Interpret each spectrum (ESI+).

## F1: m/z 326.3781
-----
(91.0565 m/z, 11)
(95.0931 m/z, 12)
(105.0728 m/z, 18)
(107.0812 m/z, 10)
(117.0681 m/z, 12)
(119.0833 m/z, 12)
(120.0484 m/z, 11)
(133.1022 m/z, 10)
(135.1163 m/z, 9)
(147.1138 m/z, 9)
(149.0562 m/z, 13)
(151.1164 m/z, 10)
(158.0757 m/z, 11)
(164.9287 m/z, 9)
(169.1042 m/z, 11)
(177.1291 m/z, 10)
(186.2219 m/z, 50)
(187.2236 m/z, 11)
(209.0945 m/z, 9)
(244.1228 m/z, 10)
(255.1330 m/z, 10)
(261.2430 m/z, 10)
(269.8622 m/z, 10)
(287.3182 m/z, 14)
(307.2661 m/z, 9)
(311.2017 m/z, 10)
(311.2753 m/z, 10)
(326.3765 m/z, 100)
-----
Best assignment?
Best ion formula, uncertain: C22H48N+. Much of the strong signal is not assigned to this ion. It comes off at 8.0 min.

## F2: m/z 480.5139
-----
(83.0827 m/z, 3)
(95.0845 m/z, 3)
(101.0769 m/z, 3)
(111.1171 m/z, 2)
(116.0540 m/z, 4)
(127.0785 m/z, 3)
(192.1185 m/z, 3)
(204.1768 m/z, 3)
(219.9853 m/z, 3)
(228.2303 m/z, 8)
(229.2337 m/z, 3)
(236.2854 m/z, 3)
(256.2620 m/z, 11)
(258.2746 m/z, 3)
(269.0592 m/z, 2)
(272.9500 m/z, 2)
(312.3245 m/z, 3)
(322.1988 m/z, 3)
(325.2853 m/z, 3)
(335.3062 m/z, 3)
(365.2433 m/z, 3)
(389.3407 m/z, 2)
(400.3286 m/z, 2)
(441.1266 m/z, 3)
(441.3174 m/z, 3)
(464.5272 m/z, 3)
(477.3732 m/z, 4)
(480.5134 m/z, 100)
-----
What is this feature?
Best ion formula, uncertain: C32H66NO+. It comes off at 10.0 min.

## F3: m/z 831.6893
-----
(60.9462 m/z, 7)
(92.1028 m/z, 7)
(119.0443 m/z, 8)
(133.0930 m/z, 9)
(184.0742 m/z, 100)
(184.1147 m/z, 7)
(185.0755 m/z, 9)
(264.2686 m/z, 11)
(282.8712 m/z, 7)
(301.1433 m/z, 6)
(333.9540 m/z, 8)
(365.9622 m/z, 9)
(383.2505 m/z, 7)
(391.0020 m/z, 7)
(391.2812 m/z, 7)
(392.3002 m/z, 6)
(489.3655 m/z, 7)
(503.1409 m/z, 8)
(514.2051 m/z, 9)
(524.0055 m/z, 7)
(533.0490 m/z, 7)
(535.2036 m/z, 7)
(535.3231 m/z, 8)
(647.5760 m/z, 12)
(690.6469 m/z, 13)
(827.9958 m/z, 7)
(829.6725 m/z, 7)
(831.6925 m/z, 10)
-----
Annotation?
Best ion formula, uncertain: C47H96N2O7P+. A better scan would help confirm this. (p = 0.73). It comes off at 8.0 min.
Peaks:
  831.6925 = precursor
  690.6469 = C41H89NO4P+
  301.1433 = C18H21O4+
  264.2686 = C18H34N+
  119.0443 = C3H7N2O3+

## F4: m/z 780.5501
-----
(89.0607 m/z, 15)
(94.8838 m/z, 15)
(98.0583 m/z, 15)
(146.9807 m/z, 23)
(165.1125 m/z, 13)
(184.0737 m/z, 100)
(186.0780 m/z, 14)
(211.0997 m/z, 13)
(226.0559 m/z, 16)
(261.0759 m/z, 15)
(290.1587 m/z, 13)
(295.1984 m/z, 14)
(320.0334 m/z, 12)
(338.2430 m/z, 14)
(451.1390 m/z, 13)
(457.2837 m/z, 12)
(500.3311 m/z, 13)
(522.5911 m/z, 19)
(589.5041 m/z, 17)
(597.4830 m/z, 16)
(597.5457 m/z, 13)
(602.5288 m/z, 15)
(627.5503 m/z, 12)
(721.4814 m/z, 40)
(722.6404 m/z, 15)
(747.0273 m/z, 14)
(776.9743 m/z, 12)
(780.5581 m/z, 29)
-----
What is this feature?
Best ion formula, uncertain: C44H79NO8P+. (p = 0.58). It comes off at 9.0 min.
Peaks:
  780.5581 = precursor
  721.4814 = C41H70O8P+ loss of C3H9N
  597.5457 = C37H73O5+
  500.3311 = C23H51NO8P+
  457.2837 = C27H39NO5+•
  338.2430 = C16H37NO4P+
  261.0759 = C14H13O5+
  211.0997 = C14H13NO+•
  184.0737 = C5H15NO4P+
  165.1125 = C7H17O4+

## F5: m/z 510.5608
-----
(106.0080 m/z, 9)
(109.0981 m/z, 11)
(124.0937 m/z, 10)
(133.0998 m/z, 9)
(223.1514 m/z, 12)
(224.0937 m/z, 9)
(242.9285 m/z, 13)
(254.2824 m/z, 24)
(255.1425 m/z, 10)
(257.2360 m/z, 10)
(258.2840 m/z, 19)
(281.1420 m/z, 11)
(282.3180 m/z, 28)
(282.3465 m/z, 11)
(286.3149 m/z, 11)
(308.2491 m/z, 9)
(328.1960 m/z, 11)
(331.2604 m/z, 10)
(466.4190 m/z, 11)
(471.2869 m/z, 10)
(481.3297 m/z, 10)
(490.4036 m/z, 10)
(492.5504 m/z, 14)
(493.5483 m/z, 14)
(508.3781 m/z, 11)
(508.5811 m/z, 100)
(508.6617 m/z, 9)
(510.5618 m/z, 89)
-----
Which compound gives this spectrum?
Best ion formula, uncertain: C34H72NO+. Much of the strong signal is not assigned to this ion. It comes off at 9.9 min.

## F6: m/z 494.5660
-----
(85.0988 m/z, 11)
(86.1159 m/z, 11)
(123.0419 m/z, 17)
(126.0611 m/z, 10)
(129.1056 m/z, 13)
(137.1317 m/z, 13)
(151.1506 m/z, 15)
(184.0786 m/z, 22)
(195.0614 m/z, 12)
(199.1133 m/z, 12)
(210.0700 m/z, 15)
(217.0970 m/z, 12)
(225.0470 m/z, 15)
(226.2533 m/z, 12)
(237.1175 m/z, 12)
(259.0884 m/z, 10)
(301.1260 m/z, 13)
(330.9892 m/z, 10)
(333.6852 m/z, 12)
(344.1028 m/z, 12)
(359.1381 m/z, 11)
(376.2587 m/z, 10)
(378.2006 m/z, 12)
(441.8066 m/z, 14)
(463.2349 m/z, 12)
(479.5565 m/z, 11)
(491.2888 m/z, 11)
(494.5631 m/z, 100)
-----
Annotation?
Best ion formula, uncertain: C34H72N+. Much of the strong signal is not assigned to this ion. It comes off at 8.4 min.

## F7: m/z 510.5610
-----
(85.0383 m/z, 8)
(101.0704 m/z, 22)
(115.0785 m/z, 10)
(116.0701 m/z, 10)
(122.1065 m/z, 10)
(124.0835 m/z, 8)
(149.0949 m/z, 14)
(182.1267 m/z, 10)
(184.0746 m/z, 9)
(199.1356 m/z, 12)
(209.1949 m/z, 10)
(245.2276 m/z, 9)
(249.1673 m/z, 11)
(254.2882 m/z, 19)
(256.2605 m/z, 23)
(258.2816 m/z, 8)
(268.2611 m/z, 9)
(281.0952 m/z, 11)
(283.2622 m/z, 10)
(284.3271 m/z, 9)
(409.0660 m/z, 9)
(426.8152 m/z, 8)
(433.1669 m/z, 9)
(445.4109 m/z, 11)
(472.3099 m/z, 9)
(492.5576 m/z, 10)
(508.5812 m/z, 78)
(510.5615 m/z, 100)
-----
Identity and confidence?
Best ion formula, uncertain: C34H72NO+. A better scan would help confirm this. Much of the strong signal is not assigned to this ion. It comes off at 9.9 min.

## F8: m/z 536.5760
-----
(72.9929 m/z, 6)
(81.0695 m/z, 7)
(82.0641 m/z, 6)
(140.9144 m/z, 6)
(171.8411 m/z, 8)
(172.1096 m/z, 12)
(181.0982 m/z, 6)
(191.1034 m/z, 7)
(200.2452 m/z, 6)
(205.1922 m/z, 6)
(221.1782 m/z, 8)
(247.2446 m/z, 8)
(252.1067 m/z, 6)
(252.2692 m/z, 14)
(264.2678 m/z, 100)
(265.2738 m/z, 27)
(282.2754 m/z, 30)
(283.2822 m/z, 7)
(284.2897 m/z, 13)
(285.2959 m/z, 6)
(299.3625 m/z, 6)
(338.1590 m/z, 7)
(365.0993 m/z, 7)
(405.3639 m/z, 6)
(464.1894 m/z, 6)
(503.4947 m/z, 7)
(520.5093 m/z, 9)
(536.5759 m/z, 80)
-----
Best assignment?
Best ion formula, uncertain: C36H74NO+. (p = 0.60). It comes off at 9.2 min.
Peaks:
  536.5759 = precursor
  264.2678 = C18H34N+
  252.2692 = C17H34N+
  82.0641 = C5H8N+
  81.0695 = C6H9+

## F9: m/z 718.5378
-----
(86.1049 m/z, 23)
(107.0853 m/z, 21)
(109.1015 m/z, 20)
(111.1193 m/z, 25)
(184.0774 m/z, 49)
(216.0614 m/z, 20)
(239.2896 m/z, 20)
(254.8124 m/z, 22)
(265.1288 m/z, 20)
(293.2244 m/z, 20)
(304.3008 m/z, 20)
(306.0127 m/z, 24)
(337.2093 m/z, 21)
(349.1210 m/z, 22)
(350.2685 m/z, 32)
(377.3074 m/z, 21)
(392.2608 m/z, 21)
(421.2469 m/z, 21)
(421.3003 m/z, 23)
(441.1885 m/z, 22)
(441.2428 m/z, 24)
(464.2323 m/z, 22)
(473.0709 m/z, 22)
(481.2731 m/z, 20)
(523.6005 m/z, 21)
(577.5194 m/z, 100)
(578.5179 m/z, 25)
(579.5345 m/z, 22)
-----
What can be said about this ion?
Composition C39H77NO8P+; not identified further. It comes off at 7.8 min.

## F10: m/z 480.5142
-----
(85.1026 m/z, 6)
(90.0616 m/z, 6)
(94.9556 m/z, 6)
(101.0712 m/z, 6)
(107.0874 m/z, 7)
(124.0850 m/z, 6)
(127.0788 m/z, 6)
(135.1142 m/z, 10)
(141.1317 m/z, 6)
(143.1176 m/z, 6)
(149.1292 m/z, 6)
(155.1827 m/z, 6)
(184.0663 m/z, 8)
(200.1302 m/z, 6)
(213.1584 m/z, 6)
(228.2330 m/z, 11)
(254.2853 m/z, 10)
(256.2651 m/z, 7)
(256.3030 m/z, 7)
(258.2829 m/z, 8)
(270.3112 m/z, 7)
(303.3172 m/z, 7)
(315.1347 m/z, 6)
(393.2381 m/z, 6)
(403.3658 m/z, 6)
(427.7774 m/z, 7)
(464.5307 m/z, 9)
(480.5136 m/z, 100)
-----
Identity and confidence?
Best ion formula, uncertain: C32H66NO+. It comes off at 9.9 min.

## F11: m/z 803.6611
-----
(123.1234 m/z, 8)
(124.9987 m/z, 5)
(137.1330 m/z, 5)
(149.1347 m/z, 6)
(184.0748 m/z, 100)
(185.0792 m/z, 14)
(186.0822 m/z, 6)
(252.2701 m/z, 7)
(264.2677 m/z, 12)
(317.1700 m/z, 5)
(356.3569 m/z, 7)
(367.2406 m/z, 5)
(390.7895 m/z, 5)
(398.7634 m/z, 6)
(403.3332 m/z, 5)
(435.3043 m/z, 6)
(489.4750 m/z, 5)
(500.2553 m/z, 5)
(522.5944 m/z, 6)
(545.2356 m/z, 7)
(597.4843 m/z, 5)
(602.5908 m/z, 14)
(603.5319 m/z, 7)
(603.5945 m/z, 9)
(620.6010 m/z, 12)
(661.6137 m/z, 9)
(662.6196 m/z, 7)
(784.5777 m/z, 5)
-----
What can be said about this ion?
Best ion formula, uncertain: C45H92N2O7P+. It comes off at 9.3 min.
Peaks:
  662.6196 = C39H85NO4P+
  522.5944 = C36H76N+
  264.2677 = C18H34N+
  252.2701 = C17H34N+
  184.0748 = C12H10NO+
  137.1330 = C10H17+

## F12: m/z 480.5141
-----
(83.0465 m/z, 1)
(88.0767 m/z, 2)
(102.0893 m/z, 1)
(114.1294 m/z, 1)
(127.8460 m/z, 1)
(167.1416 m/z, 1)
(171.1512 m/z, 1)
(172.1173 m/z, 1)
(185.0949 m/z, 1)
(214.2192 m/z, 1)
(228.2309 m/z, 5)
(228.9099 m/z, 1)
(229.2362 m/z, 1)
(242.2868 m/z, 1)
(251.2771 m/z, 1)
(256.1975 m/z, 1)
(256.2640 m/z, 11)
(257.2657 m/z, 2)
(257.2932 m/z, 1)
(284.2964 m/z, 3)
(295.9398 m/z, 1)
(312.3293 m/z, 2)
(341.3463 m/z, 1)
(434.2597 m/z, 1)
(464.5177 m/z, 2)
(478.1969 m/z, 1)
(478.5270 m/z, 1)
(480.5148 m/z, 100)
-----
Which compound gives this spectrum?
C32H66NO+; most likely C32H65NO as [M+H]+. No structure assigned. (p = 0.85). It comes off at 10.2 min.
Structure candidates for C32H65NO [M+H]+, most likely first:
  N-hexadecylhexadecanamide, CCCCCCCCCCCCCCCCNC(=O)CCCCCCCCCCCCCCC: 38%
  N-octadecyltetradecanamide, CCCCCCCCCCCCCCCCCCNC(=O)CCCCCCCCCCCCC: 16%
  not listed: 46%
Peaks:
  480.5148 = precursor
  284.2964 = C18H38NO+
  256.2640 = C16H34NO+
  228.2309 = C14H30NO+
  167.1416 = C11H19O+
  88.0767 = C4H10NO+

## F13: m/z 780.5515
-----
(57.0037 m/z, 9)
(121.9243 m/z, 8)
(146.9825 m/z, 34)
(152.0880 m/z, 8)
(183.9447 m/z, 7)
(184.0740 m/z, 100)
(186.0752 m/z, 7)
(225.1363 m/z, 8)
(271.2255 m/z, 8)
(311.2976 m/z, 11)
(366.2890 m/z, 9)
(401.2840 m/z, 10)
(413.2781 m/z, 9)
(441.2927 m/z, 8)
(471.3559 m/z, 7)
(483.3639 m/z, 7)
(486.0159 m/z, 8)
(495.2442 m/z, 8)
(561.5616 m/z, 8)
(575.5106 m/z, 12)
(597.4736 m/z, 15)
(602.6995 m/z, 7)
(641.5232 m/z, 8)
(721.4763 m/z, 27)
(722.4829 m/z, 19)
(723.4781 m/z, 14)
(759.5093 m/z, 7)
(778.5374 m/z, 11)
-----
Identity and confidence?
Probably PC 36:5, C44H78NO8P, as [M+H]+. (p = 0.78). It comes off at 9.6 min.
Peaks:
  723.4781 = C40H70NO8P+•
  722.4829 = C41H71O8P+•
  721.4763 = C41H70O8P+ loss of C3H9N
  641.5232 = C38H74O5P+
  561.5616 = C38H73O2+
  413.2781 = C23H42O4P+
  271.2255 = C16H31O3+
  186.0752 = C8H12NO4+

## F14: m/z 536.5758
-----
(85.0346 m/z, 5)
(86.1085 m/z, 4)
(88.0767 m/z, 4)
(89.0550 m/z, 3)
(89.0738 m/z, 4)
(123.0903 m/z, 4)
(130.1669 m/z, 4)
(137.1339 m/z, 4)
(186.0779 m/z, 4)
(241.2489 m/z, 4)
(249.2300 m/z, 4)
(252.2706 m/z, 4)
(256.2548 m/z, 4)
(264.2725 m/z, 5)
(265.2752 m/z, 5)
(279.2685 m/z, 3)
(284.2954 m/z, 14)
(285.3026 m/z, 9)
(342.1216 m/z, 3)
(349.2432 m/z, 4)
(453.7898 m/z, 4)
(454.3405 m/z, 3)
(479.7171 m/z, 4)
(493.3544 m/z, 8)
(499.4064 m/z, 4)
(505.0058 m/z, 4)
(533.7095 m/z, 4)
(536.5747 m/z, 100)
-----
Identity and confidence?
Best ion formula, uncertain: C36H74NO+. It comes off at 9.6 min.

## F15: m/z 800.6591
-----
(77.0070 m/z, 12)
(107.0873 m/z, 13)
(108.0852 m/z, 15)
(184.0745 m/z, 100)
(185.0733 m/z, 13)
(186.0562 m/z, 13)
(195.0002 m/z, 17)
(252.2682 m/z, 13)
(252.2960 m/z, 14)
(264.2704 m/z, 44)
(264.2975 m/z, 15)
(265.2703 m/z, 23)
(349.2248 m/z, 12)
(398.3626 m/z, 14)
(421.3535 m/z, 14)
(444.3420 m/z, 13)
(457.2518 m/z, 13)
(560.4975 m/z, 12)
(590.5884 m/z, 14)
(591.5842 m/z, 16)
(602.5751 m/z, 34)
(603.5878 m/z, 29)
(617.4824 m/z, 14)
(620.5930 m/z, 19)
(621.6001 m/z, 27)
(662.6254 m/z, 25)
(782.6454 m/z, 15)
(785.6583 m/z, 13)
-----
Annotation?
Losses from the precursor: H2O to 782.6454, C6H12O6 to 620.5930. It comes off at 8.8 min.

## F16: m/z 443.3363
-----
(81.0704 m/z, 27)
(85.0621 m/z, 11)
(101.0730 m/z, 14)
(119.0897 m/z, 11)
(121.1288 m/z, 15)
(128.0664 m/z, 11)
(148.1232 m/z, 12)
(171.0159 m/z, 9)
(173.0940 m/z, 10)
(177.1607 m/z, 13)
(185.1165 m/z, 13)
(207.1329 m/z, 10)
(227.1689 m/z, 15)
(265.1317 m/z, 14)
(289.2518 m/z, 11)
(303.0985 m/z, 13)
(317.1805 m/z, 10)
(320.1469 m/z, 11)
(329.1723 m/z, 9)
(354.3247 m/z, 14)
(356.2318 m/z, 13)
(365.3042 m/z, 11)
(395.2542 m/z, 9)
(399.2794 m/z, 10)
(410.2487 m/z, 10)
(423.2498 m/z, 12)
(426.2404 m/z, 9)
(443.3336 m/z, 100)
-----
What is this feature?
By mass alone: 81.0704 C6H9+. It comes off at 8.1 min.

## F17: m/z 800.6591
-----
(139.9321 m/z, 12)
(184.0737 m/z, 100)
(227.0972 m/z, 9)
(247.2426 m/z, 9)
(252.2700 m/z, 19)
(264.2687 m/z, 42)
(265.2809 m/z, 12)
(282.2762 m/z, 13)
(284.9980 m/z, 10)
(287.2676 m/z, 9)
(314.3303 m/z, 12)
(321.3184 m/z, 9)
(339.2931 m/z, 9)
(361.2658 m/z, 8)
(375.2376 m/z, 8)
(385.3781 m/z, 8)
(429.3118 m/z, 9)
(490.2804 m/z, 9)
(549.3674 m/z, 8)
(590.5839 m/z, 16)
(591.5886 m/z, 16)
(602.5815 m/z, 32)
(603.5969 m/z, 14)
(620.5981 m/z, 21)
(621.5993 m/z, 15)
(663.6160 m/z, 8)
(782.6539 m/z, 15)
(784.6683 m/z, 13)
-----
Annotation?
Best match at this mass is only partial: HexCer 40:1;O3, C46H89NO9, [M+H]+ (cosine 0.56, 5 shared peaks). Losses from the precursor: C6H12O6 to 620.5981. It comes off at 8.9 min.

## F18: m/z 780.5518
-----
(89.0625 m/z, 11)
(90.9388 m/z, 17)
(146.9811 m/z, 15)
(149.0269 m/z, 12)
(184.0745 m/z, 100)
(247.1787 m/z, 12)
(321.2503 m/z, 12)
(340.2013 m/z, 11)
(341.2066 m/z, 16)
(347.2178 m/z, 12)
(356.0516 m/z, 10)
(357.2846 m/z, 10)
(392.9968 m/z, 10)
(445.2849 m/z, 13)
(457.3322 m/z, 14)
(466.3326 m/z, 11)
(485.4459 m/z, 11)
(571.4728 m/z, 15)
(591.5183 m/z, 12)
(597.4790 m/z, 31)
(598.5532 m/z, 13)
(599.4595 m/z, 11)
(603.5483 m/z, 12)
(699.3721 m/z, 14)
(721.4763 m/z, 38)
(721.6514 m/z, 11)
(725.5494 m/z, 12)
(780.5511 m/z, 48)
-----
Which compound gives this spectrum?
Best ion formula, uncertain: C44H79NO8P+. (p = 0.75). It comes off at 8.9 min.
Peaks:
  780.5511 = precursor
  725.5494 = C42H78O7P+ loss of C2HNO
  721.4763 = C41H70O8P+ loss of C3H9N
  598.5532 = C40H72NO2+
  571.4728 = C37H63O4+
  457.3322 = C29H45O4+
  445.2849 = C27H42O3P+
  341.2066 = C15H34O6P+
  340.2013 = C18H31NO3P+

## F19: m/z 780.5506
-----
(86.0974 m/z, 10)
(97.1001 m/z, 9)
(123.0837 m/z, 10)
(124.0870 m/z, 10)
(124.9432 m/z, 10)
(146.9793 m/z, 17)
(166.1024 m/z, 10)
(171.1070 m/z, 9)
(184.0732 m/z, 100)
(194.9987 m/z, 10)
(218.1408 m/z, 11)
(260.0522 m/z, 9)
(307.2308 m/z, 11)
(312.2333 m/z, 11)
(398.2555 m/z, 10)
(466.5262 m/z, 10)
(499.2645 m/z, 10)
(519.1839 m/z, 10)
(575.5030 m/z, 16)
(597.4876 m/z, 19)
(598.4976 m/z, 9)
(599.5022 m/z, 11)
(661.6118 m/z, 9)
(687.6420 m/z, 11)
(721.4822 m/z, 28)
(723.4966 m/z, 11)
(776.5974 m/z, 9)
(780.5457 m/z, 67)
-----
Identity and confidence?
Tentatively the lipid PC 36:4;O (C44H80NO9P, [M+H-H2O]+). (p = 0.58). It comes off at 8.8 min.
Peaks:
  780.5457 = precursor
  723.4966 = C41H72O8P+ loss of C3H7N
  721.4822 = C41H70O8P+ loss of C3H9N
  599.5022 = C39H67O4+
  575.5030 = C37H67O4+
  312.2333 = C21H30NO+
  307.2308 = C22H29N+•
  260.0522 = C6H15NO8P+
  184.0732 = C5H15NO4P+
  97.1001 = C7H13+
  86.0974 = C5H12N+

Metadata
Source: Pseudomonas aeruginosa
Instrument: maXis
Treatment: no bicarbonate (control)
Strain: PACF08
Dataset: Bicarbonate and Pseudomonas 3D
